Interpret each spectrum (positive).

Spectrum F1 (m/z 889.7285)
209.193 9
315.184 8
369.399 9
375.321 27
376.297 9
376.325 12
377.229 9 C29H29+
387.252 8 C24H35O4+
443.891 9
449.276 9
537.395 100 C35H53O4+
538.394 30
539.388 12
722.481 8
Call: Tentative composition C58H97O6+. Eluted at 594 s.

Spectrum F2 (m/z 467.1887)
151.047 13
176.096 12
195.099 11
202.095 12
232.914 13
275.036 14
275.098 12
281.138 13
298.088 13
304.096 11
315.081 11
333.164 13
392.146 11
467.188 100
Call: Tentative composition C21H32NaO10+. A better scan would help confirm this. Eluted at 201 s.

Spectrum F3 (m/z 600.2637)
107.084 6
167.072 15 C12H9N+•
219.098 10
249.112 100 C14H17O4+
249.155 6
249.162 7
250.111 32
264.775 6
267.151 6
343.109 8
357.108 7
371.111 7
401.155 7
494.123 6
Call: [M+NH4]+ of C28H38O13; a weak lead is COc1cc(C2c3cc(OC)c(OC)c(O)c3CC(CO)C2CO)cc(OC)c1OC1OC(CO)C(O)C(O)C1O or something close to it. Likely class: Lignan glycosides. Eluted at 213 s.
Candidates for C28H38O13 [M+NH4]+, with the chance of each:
Lyoniresinol 9'-glucoside, COc1cc(C2c3c(cc(OC)c(O)c3OC)CC(CO)C2COC2OC(CO)C(O)C(O)C2O)cc(OC)c1O 30%
COc1cc(C2c3cc(OC)c(OC4OC(CO)C(O)C(O)C4O)c(OC)c3CC(CO)C2CO)cc(OC)c1O 6%
COc1cc(C2c3cc(OC)c(O)c(OC)c3CC(CO)C2COC2OC(CO)C(O)C(O)C2O)cc(OC)c1O 5%
COc1cc(C2c3cc(OC)c(OC)c(O)c3CC(CO)C2CO)cc(OC)c1OC1OC(CO)C(O)C(O)C1O 4%
5,5'-Dimethoxylariciresinol 4-O-glucoside, COc1cc(CC2COC(c3cc(OC)c(OC4OC(CO)C(O)C(O)C4O)c(OC)c3)C2CO)cc(OC)c1O 4%
something else 51%

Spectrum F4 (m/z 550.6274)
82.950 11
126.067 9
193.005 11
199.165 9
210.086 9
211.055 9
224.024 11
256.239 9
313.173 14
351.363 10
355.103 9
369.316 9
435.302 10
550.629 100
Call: Tentative composition C38H80N+. Eluted at 677 s.

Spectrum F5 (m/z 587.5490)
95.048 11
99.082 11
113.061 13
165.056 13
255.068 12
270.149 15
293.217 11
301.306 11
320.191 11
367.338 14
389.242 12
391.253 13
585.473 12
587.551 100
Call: Tentative composition C36H72N2NaO2+. This ion alone may not settle the call. Eluted at 660 s.

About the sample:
Organism or sample type: Mus musculus
Acquired on: maXis
Sample: health: healthy; sex: female; extract: ethanol-water (9:1); method: extraction ethanol-water (9:1); C18 positive ESI; genotype: specific pathogen free
Dataset: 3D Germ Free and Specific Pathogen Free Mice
